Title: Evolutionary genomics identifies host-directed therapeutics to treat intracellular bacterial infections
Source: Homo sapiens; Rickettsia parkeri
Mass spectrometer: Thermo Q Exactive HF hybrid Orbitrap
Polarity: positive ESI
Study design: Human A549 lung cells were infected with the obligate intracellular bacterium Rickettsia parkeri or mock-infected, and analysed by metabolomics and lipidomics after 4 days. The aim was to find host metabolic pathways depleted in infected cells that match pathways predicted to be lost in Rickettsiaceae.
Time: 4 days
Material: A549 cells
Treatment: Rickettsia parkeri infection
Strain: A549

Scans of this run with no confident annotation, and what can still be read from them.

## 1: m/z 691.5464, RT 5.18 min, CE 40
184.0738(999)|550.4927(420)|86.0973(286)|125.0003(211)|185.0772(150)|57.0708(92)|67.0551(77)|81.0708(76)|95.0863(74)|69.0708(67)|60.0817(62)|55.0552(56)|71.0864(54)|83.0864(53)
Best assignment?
Likely the lipid PC O-30:1 (C38H76NO7P, [M+H]+). What was isolated is the M+1 isotope of that ion. Estimated probability 0.88. The spectrum may be mixed.

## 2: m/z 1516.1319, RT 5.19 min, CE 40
184.0736(999) <C5H15NO4P+>|758.5707(329)|125.0002(226) <C2H6O4P+>|1516.1349(135) <C84H161N2O16P2+ precursor>|772.5864(15)|759.5758(14)|198.0891(14)|184.0337(11)
Best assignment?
Lipid PC 34:2 (C42H80NO8P, [2M+H]+); chains and positions are not fixed. This ion alone may not settle the call. Estimated probability 0.93.

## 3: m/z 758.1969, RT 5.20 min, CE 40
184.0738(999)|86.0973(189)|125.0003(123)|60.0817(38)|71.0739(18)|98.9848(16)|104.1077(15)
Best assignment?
Small ions: 86.0973 C5H12N+. Candidate ion formulas, none certain: C26H41NNaO23+ (score 0.21, explains 100%). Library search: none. The spectrum may be mixed.

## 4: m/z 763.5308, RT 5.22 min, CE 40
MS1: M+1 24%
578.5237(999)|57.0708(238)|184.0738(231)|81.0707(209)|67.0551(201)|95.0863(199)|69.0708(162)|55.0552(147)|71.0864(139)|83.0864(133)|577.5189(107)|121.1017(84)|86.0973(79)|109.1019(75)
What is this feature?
Lipid PS 34:1 (C40H76NO10P, [M+H]+); chains and positions are not fixed. What was isolated is the M+1 isotope of that ion. Estimated probability 0.92.

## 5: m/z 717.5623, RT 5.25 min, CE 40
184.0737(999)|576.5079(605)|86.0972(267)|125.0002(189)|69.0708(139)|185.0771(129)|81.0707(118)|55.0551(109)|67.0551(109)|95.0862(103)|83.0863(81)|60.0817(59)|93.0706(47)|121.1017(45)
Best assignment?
Likely the lipid PC O-32:2 (C40H78NO7P, [M+H]+). What was isolated is the M+1 isotope of that ion. Estimated probability 0.88. The spectrum may be mixed.

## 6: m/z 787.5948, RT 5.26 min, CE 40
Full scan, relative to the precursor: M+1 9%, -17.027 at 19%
184.0737(999) <C5H15NO4P+>|86.0972(365) <C5H12N+>|185.0772(342)|125.0002(256) <C2H6O4P+>|186.0781(238)|87.1005(108)|60.0817(83) <C3H10N+>|127.0044(53)|71.0738(43)|98.9849(40) <H4O4P+>|126.0038(32)|187.0811(28)|104.1075(23)|787.5988(21) <C43H84N2O8P+ precursor>
Identity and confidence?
Best ion formula, uncertain: C43H84N2O8P+. This ion alone may not settle the call. Estimated probability 0.79.

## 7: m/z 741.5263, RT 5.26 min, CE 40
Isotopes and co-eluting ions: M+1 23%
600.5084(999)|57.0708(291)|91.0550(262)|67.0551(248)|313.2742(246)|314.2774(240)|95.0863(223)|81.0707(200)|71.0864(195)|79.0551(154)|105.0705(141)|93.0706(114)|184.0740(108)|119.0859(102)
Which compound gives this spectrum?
Composition C41H75NO8P+; not identified further. Class: Glycerophospholipids. What was isolated is the M+1 isotope of that ion. Estimated probability 0.98.

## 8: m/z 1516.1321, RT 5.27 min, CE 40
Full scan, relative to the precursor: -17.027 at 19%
184.0735(999) <C9H12O4+•>|758.5705(248)|125.0001(206) <C2H6O4P+>|1516.1345(139) <C84H161N2O16P2+ precursor>|784.5863(54)|732.5550(51)|198.0892(12)|772.5871(12)
What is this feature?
Lipid PC 34:2 (C42H80NO8P, [2M+H]+); chains and positions are not fixed. This ion alone may not settle the call. Estimated probability 0.92.

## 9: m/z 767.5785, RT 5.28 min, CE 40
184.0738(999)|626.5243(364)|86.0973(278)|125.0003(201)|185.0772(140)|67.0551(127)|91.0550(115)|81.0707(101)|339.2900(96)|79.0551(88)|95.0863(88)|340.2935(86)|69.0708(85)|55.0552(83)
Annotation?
Best ion formula, uncertain: C44H81NO7P+. What was isolated is the M+1 isotope of that ion. Estimated probability 0.88. The spectrum may be mixed.

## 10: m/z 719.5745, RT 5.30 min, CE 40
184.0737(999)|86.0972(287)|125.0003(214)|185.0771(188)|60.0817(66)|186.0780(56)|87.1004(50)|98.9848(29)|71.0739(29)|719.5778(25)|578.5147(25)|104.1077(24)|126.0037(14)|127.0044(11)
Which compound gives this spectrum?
Small ions: 86.0972 C5H12N+, 60.0817 C3H10N+. Formula: undetermined. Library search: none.

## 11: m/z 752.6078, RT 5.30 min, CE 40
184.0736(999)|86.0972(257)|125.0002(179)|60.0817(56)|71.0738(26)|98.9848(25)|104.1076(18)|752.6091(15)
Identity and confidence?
Small ions: 86.0972 C5H12N+, 60.0817 C3H10N+. Formula: undetermined. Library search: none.

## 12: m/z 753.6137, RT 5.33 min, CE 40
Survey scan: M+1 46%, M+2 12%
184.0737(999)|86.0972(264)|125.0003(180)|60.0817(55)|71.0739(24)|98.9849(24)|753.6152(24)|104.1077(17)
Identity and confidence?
Small ions: 86.0972 C5H12N+, 60.0817 C3H10N+. Formula: undetermined. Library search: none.

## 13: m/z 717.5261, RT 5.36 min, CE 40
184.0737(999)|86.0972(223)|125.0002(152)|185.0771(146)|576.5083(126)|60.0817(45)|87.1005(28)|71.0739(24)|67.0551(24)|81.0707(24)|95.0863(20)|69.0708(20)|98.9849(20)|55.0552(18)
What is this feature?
Composition C39H75NO8P+; not identified further. What was isolated is the M+1 isotope of that ion. Estimated probability 0.97. The spectrum may be mixed.

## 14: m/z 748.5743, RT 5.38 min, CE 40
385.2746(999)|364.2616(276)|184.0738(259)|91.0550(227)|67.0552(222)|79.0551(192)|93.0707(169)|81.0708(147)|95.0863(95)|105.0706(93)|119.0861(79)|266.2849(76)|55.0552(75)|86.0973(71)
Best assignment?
Small ions: 119.0861 C9H11+, 105.0706 C8H9+, 95.0863 C7H11+, 93.0707 C7H9+, 91.0550 C7H7+, 86.0973 C5H12N+, 81.0708 C6H9+, 79.0551 C6H7+, 67.0552 C5H7+. Formula: undetermined. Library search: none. The spectrum may be mixed.

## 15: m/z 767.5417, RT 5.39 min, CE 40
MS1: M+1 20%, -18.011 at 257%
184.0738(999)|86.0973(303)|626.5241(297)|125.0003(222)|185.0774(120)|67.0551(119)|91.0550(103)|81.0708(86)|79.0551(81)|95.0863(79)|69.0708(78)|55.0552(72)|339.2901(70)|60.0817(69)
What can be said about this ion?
Composition C43H77NO8P+; not identified further. Class: Glycerophospholipids. What was isolated is the M+1 isotope of that ion. Estimated probability 0.96.

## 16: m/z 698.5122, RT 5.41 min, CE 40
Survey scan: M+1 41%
335.2586(999)|364.2614(343)|67.0552(327) <C5H7+>|93.0707(327) <C7H9+>|81.0708(276) <C6H9+>|79.0551(273) <C6H7+>|95.0863(228) <C7H11+>|107.0861(146) <C8H11+>|91.0550(139) <C7H7+>|69.0708(137) <C5H9+>|55.0552(131) <C4H7+>|121.1017(125) <C9H13+>|266.2848(119)|177.1639(99)
What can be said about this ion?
Composition C39H73NO7P+; not identified further. Estimated probability 0.99.

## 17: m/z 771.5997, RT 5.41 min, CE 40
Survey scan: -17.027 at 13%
184.0737(999) <C5H15NO4P+>|86.0972(369) <C5H12N+>|185.0771(324)|125.0002(260) <C2H6O4P+>|186.0781(235) <C8H12NO4+>|87.1005(97)|60.0817(84) <C3H10N+>|127.0044(50)|71.0739(39)|98.9849(37)|126.0035(31)|187.0816(28)|104.1077(26)|771.6005(19) <C43H84N2O7P+ precursor>
Annotation?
Best ion formula, uncertain: C43H84N2O7P+. This ion alone may not settle the call. Estimated probability 0.52.

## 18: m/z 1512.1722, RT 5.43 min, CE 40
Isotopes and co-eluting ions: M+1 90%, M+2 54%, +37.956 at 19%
184.0735(999) <C9H12O4+•>|125.0001(212) <C2H6O4P+>|768.5908(108)|1512.1725(102) <C86H165N2O14P2+ precursor>|744.5905(102)|794.6060(42)|718.5746(38)|185.0768(33)|104.1076(27)|769.5934(24)|198.0892(14)|770.5973(13)|184.1134(12)
What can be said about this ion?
Best ion formula, uncertain: C86H165N2O14P2+.

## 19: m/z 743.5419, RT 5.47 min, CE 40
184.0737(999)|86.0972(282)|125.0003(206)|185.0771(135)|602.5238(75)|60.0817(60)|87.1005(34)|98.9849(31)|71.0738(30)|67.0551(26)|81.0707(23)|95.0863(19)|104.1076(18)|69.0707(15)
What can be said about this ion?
Composition C41H77NO8P+; not identified further. Class: Glycerophospholipids. What was isolated is the M+1 isotope of that ion. Estimated probability 0.98. The spectrum may be mixed.

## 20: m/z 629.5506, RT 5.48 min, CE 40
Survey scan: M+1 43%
341.3054(999)|629.5516(746) <C41H73O4+ precursor>|57.0708(578) <C4H9+>|67.0551(446) <C5H7+>|81.0707(412) <C6H9+>|95.0863(411) <C7H11+>|93.0706(402) <C7H9+>|79.0551(396) <C6H7+>|71.0864(329) <C5H11+>|91.0550(235) <C7H7+>|69.0708(180) <C5H9+>|55.0552(177) <C4H7+>|85.1020(165) <C6H13+>|107.0861(160) <C8H11+>
Identity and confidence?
Best ion formula, uncertain: C41H73O4+. Estimated probability 0.74.

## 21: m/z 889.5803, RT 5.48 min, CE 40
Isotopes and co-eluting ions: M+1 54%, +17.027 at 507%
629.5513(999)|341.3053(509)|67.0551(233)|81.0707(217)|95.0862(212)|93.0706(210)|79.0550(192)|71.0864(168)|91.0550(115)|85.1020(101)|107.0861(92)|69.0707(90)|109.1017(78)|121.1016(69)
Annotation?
Composition C47H86O13P+; not identified further.

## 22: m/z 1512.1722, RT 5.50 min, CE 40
184.0735(999) <C9H12O4+•>|125.0001(200) <C2H6O4P+>|718.5749(149)|794.6064(147)|1512.1744(100) <C86H165N2O14P2+ precursor>|104.1075(28)|744.5908(19)|198.0892(17)|768.5906(13)|185.0764(13)
Identity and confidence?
Best ion formula, uncertain: C86H165N2O14P2+.

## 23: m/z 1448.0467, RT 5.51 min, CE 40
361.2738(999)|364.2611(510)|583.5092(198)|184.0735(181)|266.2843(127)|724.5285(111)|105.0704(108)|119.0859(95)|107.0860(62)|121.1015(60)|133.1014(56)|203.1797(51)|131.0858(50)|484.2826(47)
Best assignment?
Composition C82H149N2O14P2+; not identified further. This ion alone may not settle the call.

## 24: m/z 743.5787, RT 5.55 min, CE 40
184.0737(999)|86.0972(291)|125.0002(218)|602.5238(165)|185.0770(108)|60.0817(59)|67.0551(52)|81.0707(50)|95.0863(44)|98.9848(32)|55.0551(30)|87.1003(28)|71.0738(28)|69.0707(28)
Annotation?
Likely the lipid PC O-34:3 (C42H80NO7P, [M+H]+). What was isolated is the M+1 isotope of that ion. Estimated probability 0.81.

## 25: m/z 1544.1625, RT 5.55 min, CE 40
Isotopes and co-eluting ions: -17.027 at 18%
184.0735(999) <C9H12O4+•>|125.0001(225) <C2H6O4P+>|810.6016(168)|734.5699(158)|1544.1654(154) <C86H165N2O16P2+ precursor>|760.5862(15)|198.0891(14)|784.5858(14)|184.1128(11)
Best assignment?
Best ion formula, uncertain: C86H165N2O16P2+.

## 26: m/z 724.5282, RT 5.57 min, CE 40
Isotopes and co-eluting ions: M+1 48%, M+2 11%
361.2741(999)|364.2614(348)|67.0551(336) <C5H7+>|91.0550(329) <C7H7+>|79.0551(286) <C6H7+>|81.0707(264) <C6H9+>|93.0706(229) <C7H9+>|95.0862(214) <C7H11+>|119.0860(162) <C9H11+>|105.0704(159) <C8H9+>|266.2845(157)|69.0707(147) <C5H9+>|55.0551(135) <C4H7+>|203.1796(102)
Best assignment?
Composition C41H75NO7P+; not identified further. Class: Glycerophospholipids. Estimated probability 1.00.

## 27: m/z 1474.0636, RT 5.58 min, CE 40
361.2740(999) <C21H38NaO3+>|362.2776(377)|364.2613(309)|184.0736(280)|390.2773(277) <C18H42NNaO4P+>|105.0705(137) <C8H9+>|119.0860(128) <C9H11+>|610.5290(97)|365.2649(93)|387.2896(93) <C23H40NaO3+>|391.2808(91)|609.5245(84)|133.1015(80) <C10H13+>|583.5083(79)
What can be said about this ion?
Likely the lipid LPE 36:4 (C41H76NO7P, [2M+Na]+). This ion alone may not settle the call. Estimated probability 0.74.

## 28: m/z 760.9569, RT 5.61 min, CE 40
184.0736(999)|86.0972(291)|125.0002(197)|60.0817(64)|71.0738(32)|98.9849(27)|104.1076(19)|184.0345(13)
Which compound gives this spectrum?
Small ions: 86.0972 C5H12N+, 60.0817 C3H10N+. Formula: undetermined. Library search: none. The spectrum may be mixed.

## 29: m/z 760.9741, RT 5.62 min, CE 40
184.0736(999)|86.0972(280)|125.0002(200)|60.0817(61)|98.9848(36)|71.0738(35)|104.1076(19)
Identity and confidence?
Small ions: 86.0972 C5H12N+, 60.0817 C3H10N+. Formula: undetermined. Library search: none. The spectrum may be mixed.
